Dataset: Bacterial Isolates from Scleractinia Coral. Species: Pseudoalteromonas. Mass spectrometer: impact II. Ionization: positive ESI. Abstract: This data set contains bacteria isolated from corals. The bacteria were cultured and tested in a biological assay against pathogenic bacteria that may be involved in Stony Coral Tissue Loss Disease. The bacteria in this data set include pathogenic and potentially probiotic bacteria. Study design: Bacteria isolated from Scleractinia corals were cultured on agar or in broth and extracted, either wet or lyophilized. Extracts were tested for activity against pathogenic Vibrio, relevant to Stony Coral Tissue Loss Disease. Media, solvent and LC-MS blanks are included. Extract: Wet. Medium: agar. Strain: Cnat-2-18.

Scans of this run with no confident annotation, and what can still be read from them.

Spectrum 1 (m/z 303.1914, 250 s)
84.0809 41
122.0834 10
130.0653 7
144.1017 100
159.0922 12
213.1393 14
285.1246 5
Ion C14H27N2O5+, likely [M+H]+ of C14H26N2O5; structure open. Class: Carboxylic acids and derivatives.
Fragment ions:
  213.1393: C14H17N2+ (H10O5 lost)
  159.0922: C10H11N2+
  144.1017: C7H14NO2+
  130.0653: C9H8N+
  122.0834: C7H10N2+•
  84.0809: C5H10N+

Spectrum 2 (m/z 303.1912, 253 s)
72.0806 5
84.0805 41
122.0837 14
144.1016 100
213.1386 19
Ion C14H27N2O5+, likely [M+H]+ of C14H26N2O5; structure open.
Fragment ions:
  213.1386: C14H17N2+ (H10O5 lost)
  144.1016: C7H14NO2+
  122.0837: C7H10N2+•
  84.0805: C5H10N+
  72.0806: C4H10N+

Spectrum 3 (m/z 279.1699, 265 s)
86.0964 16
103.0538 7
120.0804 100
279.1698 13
Tentatively H-Phe-Leu-OH, CC(C)CC(NC(=O)C(N)Cc1ccccc1)C(=O)O or a related isomer (C15H22N2O3, [M+H]+). Class: Carboxylic acids and derivatives.
Fragment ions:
  279.1698: precursor
  120.0804: C8H10N+
  103.0538: C8H7+
  86.0964: C5H12N+

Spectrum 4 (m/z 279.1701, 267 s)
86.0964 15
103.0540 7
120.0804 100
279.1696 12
Tentatively H-Phe-Leu-OH, CC(C)CC(NC(=O)C(N)Cc1ccccc1)C(=O)O or a related isomer (C15H22N2O3, [M+H]+). Class: Carboxylic acids and derivatives.
Fragment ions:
  279.1696: precursor
  120.0804: C8H10N+
  103.0540: C8H7+
  86.0964: C5H12N+

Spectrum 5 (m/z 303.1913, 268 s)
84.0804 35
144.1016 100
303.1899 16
Ion C14H27N2O5+, likely [M+H]+ of C14H26N2O5; structure open. Class: Carboxylic acids and derivatives.
Chance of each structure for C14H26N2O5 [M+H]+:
  CCOC(=O)C(C)CC(NC(=O)C(O)CC(C)C)C(N)=O, p=0.06
  CCOC(=O)CCCNC(=O)CN1CC(C)OC(CO)C1, p=0.04
  COC(=O)C(CCCCNC(C)=O)NC(=O)OC(C)(C)C, p=0.04
  CCOC(=O)CCCNC(=O)CN1CC(CO)OCC1C, p=0.03
  not listed, p=0.83
Fragment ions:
  303.1899: precursor
  144.1016: C7H14NO2+
  84.0804: C5H10N+

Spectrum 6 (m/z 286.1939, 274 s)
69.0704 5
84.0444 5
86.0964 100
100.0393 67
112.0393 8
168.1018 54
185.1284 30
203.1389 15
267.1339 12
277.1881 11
Ranked ion formulas (unconfirmed): C15H29NO2P+ 0.18. Fragments with one fitting formula: 86.0964 C5H12N+, 84.0444 C4H6NO+. Possible markers: 86.0964 (leucine or isoleucine immonium).

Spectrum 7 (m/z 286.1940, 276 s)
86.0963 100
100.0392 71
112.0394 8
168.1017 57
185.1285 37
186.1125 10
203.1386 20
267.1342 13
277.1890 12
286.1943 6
Ranked ion formulas (unconfirmed): C15H29NO2P+ 0.18. Fragments with one fitting formula: 86.0963 C5H12N+. Possible markers: 86.0963 (leucine or isoleucine immonium).

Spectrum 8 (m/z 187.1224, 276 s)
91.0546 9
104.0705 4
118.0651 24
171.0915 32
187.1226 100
[M+H]+ of C12H14N2, probably 5-phenyl-2-propan-2-yl-1H-imidazole, CC(C)c1ncc(-c2ccccc2)[nH]1.
Chance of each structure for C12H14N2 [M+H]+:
  5-phenyl-2-propan-2-yl-1H-imidazole, CC(C)c1ncc(-c2ccccc2)[nH]1, p=0.72
  not listed, p=0.28
Fragment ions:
  187.1226: precursor
  171.0915: C11H11N2+ (CH4 lost)
  118.0651: C8H8N+ (C4H7N lost)
  91.0546: C7H7+ (C5H8N2 lost)

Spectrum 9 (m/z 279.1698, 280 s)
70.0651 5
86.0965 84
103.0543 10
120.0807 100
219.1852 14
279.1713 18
Ion C15H23N2O3+, likely [M+H]+ of C15H22N2O3; structure open. Class: Carboxylic acids and derivatives.
Chance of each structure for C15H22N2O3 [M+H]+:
  H-Leu-Phe-OH, CC(C)CC(N)C(=O)NC(Cc1ccccc1)C(=O)O, p=0.30
  Phenylalanylisoleucine, CCC(C)C(NC(=O)C(N)Cc1ccccc1)C(=O)O, p=0.09
  H-Phe-Leu-OH, CC(C)CC(NC(=O)C(N)Cc1ccccc1)C(=O)O, p=0.07
  not listed, p=0.54
Fragment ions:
  279.1713: precursor
  120.0807: C8H10N+
  103.0543: C8H7+
  86.0965: C5H12N+
  70.0651: C4H8N+

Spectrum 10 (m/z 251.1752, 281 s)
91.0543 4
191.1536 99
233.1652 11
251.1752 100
Ion C14H23N2O2+, likely [M+H]+ of C14H22N2O2; structure open.
Fragment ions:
  251.1752: precursor
  233.1652: C14H21N2O+ (H2O lost)
  191.1536: C12H19N2+ (C2H4O2 lost)
  91.0543: C7H7+

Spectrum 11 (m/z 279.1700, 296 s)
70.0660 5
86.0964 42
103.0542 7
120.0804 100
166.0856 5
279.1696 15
Tentatively H-Phe-Leu-OH, CC(C)CC(NC(=O)C(N)Cc1ccccc1)C(=O)O or a related isomer (C15H22N2O3, [M+H]+). Class: Carboxylic acids and derivatives.
Fragment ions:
  279.1696: precursor
  166.0856: C9H12NO2+
  120.0804: C8H10N+
  103.0542: C8H7+
  86.0964: C5H12N+
  70.0660: C4H8N+

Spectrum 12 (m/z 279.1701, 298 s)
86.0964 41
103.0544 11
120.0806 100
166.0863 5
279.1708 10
Tentatively H-Phe-Leu-OH, CC(C)CC(NC(=O)C(N)Cc1ccccc1)C(=O)O or a related isomer (C15H22N2O3, [M+H]+). Class: Carboxylic acids and derivatives.
Fragment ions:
  279.1708: precursor
  166.0863: C9H12NO2+
  120.0806: C8H10N+
  103.0544: C8H7+
  86.0964: C5H12N+

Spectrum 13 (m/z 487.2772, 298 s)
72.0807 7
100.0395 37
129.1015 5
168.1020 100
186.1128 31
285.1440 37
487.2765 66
Fragments with one fitting formula: 100.0395 C4H6NO2+, 72.0807 C4H10N+.

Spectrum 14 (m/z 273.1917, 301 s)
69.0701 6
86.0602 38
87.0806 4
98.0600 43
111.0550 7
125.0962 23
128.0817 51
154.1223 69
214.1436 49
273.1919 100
Ion C12H25N4O3+, likely [M+H]+ of C12H24N4O3; structure open. Class: Carboxylic acids and derivatives.
Chance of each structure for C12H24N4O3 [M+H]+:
  COC(=O)C(CC(C)C)NC(=O)CCCN=C(N)N (in silico), p=0.15
  not listed, p=0.85
Fragment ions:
  273.1919: precursor
  214.1436: C11H20NO3+ (CH5N3 lost)
  154.1223: C9H16NO+
  128.0817: C5H10N3O+
  125.0962: C8H13O+
  111.0550: C5H7N2O+
  98.0600: C5H8NO+
  87.0806: C5H11O+
  86.0602: C4H8NO+
  69.0701: C5H9+

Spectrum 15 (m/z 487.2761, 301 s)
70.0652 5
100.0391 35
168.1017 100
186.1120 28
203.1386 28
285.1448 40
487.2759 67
Ranked ion formulas (unconfirmed): C22H39N4O8+ 0.37. Fragments with one fitting formula: 100.0391 C4H6NO2+, 70.0652 C4H8N+.

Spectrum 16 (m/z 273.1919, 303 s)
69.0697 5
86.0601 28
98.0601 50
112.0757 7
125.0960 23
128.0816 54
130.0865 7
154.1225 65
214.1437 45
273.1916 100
Ion C12H25N4O3+, likely [M+H]+ of C12H24N4O3; structure open. Class: Carboxylic acids and derivatives.
Chance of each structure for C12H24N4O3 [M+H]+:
  COC(=O)C(CC(C)C)NC(=O)CCCN=C(N)N (in silico), p=0.15
  not listed, p=0.85
Fragment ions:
  273.1916: precursor
  214.1437: C11H20NO3+ (CH5N3 lost)
  154.1225: C9H16NO+
  128.0816: C5H10N3O+
  125.0960: C8H13O+
  112.0757: C6H10NO+
  98.0601: C5H8NO+
  86.0601: C4H8NO+
  69.0697: C5H9+

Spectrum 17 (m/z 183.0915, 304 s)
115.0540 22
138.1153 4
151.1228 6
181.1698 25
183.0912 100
Tentative composition C12H11N2+.

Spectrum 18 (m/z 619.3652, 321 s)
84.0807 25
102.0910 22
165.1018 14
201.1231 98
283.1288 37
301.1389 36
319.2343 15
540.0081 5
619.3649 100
Ion C27H51N6O10+, likely [M+H]+ of C27H50N6O10; structure open. Class: Fatty Acyls.
Chance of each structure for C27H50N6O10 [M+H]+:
  Desferrioxamine G1, NCCCCCN(O)C(=O)CCC(O)=NCCCCCN(O)C(=O)CCC(O)=NCCCCCN(O)C(=O)CCC(=O)O, p=0.11
  not listed, p=0.89
Fragment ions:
  619.3649: precursor
  319.2343: C14H31N4O4+
  301.1389: C13H21N2O6+
  201.1231: C9H17N2O3+
  165.1018: C9H13N2O+
  102.0910: C5H12NO+
  84.0807: C5H10N+

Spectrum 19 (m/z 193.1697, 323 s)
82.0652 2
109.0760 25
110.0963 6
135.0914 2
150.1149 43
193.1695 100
Ion C12H21N2+, likely [M+H]+ of C12H20N2; structure open.
Chance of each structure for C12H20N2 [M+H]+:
  2,5-Diisobutylpyrazine, CC(C)Cc1cnc(CC(C)C)cn1, p=0.18
  3-methyl-5-(2-methylpropyl)-2-propan-2-ylpyrazine, Cc1nc(CC(C)C)cnc1C(C)C, p=0.07
  2,5-dibutylpyrazine, CCCCc1cnc(CCCC)cn1, p=0.04
  not listed, p=0.71
Fragment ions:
  193.1695: precursor
  150.1149: C9H14N2+•
  135.0914: C8H11N2+ (C4H10 lost)
  110.0963: C7H12N+ (C5H9N lost)
  109.0760: C6H9N2+ (C6H12 lost)
  82.0652: C5H8N+

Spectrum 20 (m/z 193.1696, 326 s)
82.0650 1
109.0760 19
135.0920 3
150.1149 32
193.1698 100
Ion C12H21N2+, likely [M+H]+ of C12H20N2; structure open.
Chance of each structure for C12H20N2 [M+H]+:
  2,5-Diisobutylpyrazine, CC(C)Cc1cnc(CC(C)C)cn1, p=0.18
  3-methyl-5-(2-methylpropyl)-2-propan-2-ylpyrazine, Cc1nc(CC(C)C)cnc1C(C)C, p=0.07
  2,5-dibutylpyrazine, CCCCc1cnc(CCCC)cn1, p=0.04
  not listed, p=0.71
Fragment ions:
  193.1698: precursor
  150.1149: C9H14N2+•
  135.0920: C8H11N2+ (C4H10 lost)
  109.0760: C6H9N2+ (C6H12 lost)
  82.0650: C5H8N+

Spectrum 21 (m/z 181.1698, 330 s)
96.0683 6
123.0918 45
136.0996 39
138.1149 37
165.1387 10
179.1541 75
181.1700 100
Ion C11H21N2+, likely [M+H]+ of C11H20N2; structure open.

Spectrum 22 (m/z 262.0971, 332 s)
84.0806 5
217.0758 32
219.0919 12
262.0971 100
Tentatively 10H-indolo[3,2-b]quinoline-11-carboxamide, NC(=O)c1c2ccccc2nc2c1[nH]c1ccccc12 (C16H11N3O, [M+H]+).
Chance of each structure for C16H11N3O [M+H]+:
  10H-indolo[3,2-b]quinoline-11-carboxamide, NC(=O)c1c2ccccc2nc2c1[nH]c1ccccc12, p=0.63
  not listed, p=0.37
Fragment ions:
  262.0971: precursor
  219.0919: C15H11N2+ (HNCO lost)
  217.0758: C15H9N2+ (CH3NO lost)

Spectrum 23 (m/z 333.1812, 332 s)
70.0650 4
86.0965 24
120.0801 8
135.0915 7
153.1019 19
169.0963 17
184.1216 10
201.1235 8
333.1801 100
Fragments with one fitting formula: 135.0915 C8H11N2+, 120.0801 C8H10N+, 86.0965 C5H12N+, 70.0650 C4H8N+. Possible markers: 120.0801 (phenylalanine immonium), 86.0965 (leucine or isoleucine immonium), 70.0650 (proline immonium).

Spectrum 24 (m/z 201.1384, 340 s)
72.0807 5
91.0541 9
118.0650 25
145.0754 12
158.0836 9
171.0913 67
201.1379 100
Tentatively 2-butan-2-yl-5-phenyl-1H-imidazole, CCC(C)c1ncc(-c2ccccc2)[nH]1 (C13H16N2, [M+H]+). Class: Azoles.
Chance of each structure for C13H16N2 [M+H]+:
  2-butan-2-yl-5-phenyl-1H-imidazole, CCC(C)c1ncc(-c2ccccc2)[nH]1, p=0.66
  2-(2-methylpropyl)-5-phenyl-1H-imidazole, CC(C)Cc1ncc(-c2ccccc2)[nH]1, p=0.04
  not listed, p=0.30
Fragment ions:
  201.1379: precursor
  171.0913: C11H11N2+ (C2H6 lost)
  158.0836: C10H10N2+•
  145.0754: C9H9N2+ (C4H8 lost)
  118.0650: C8H8N+ (C5H9N lost)
  91.0541: C7H7+
  72.0807: C4H10N+

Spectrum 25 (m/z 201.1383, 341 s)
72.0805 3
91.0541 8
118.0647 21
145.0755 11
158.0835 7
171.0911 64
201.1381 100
Tentatively 2-butan-2-yl-5-phenyl-1H-imidazole, CCC(C)c1ncc(-c2ccccc2)[nH]1 (C13H16N2, [M+H]+). Class: Azoles.
Chance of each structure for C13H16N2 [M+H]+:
  2-butan-2-yl-5-phenyl-1H-imidazole, CCC(C)c1ncc(-c2ccccc2)[nH]1, p=0.66
  2-(2-methylpropyl)-5-phenyl-1H-imidazole, CC(C)Cc1ncc(-c2ccccc2)[nH]1, p=0.04
  not listed, p=0.30
Fragment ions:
  201.1381: precursor
  171.0911: C11H11N2+ (C2H6 lost)
  158.0835: C10H10N2+•
  145.0755: C9H9N2+ (C4H8 lost)
  118.0647: C8H8N+ (C5H9N lost)
  91.0541: C7H7+
  72.0805: C4H10N+

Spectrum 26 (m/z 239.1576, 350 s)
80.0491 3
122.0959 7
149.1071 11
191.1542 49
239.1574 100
Ion C13H23N2S+, likely [M+H]+ of C13H22N2S; structure open.
Fragment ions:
  239.1574: precursor
  191.1542: C12H19N2+ (CH4S lost)
  149.1071: C9H13N2+ (C4H10S lost)
  122.0959: C8H12N+
  80.0491: C5H6N+

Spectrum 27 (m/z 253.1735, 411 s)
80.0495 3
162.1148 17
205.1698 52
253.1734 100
Ion C14H25N2S+, likely [M+H]+ of C14H24N2S; structure open.
Fragment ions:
  253.1734: precursor
  205.1698: C13H21N2+ (CH4S lost)
  162.1148: C10H14N2+•
  80.0495: C5H6N+

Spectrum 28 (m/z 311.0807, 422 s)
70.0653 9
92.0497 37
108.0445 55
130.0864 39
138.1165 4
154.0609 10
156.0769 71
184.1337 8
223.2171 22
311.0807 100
[M+H]+ of C12H14N4O4S, probably Sulfadimethoxine, COc1cc(NS(=O)(=O)c2ccc(N)cc2)nc(OC)n1. Class: Benzene and substituted derivatives.
Chance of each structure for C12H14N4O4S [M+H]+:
  Sulfadimethoxine, COc1cc(NS(=O)(=O)c2ccc(N)cc2)nc(OC)n1, p=0.71
  sulphamoprine, COc1cc(OC)nc(NS(=O)(=O)c2ccc(N)cc2)n1, p=0.22
  not listed, p=0.07
Fragment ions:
  311.0807: precursor
  156.0769: C6H10N3O2+
  154.0609: C6H8N3O2+
  130.0864: C6H12NO2+
  108.0445: C6H6NO+
  92.0497: C6H6N+
  70.0653: C4H8N+

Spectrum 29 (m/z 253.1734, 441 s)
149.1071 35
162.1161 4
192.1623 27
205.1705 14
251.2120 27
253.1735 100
Mass differences fit CH4S to 205.1705. Fragments with one fitting formula: 149.1071 C9H13N2+.

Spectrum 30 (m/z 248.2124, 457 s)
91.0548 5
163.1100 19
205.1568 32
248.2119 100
Ion C15H26N3+, likely [M+H]+ of C15H25N3; structure open. A better scan would help confirm this.
Fragment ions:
  248.2119: precursor
  205.1568: C12H19N3+•
  163.1100: C9H13N3+•
  91.0548: C7H7+

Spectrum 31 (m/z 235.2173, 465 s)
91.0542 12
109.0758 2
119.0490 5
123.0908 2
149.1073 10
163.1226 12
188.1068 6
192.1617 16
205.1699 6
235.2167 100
Ion C15H27N2+, likely [M+H]+ of C15H26N2; structure open.
Fragment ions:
  235.2167: precursor
  205.1699: C13H21N2+ (C2H6 lost)
  192.1617: C12H20N2+•
  163.1226: C10H15N2+ (C5H12 lost)
  149.1073: C9H13N2+ (C6H14 lost)
  123.0908: C7H11N2+
  109.0758: C6H9N2+
  91.0542: C7H7+

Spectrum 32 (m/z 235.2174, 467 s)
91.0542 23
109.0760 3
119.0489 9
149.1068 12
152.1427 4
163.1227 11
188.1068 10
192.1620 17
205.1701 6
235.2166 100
Ion C15H27N2+, likely [M+H]+ of C15H26N2; structure open.
Fragment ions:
  235.2166: precursor
  205.1701: C13H21N2+ (C2H6 lost)
  192.1620: C12H20N2+•
  163.1227: C10H15N2+ (C5H12 lost)
  152.1427: C10H18N+ (C5H9N lost)
  149.1068: C9H13N2+ (C6H14 lost)
  109.0760: C6H9N2+
  91.0542: C7H7+

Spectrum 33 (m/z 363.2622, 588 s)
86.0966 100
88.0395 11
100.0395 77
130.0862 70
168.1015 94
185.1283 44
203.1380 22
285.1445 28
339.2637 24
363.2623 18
Fragments with one fitting formula: 130.0862 C6H12NO2+, 100.0395 C4H6NO2+, 88.0395 C3H6NO2+, 86.0966 C5H12N+. Possible markers: 86.0966 (leucine or isoleucine immonium).

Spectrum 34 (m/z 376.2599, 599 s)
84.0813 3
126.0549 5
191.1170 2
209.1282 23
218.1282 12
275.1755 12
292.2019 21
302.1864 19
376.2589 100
Tentatively CC(C)(C)C(=O)Nc1cc(NC(=O)C(C)(C)C)cc(NC(=O)C(C)(C)C)c1 (C21H33N3O3, [M+H]+). Class: Benzene and substituted derivatives.
Chance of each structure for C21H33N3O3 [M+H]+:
  CC(C)(C)C(=O)Nc1cc(NC(=O)C(C)(C)C)cc(NC(=O)C(C)(C)C)c1, p=0.68
  not listed, p=0.32
Fragment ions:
  376.2589: precursor
  302.1864: C17H24N3O2+ (C4H10O lost)
  292.2019: C16H26N3O2+ (C5H8O lost)
  275.1755: C16H23N2O2+
  218.1282: C12H16N3O+
  209.1282: C11H17N2O2+
  191.1170: C11H15N2O+
  126.0549: C6H8NO2+
  84.0813: C5H10N+
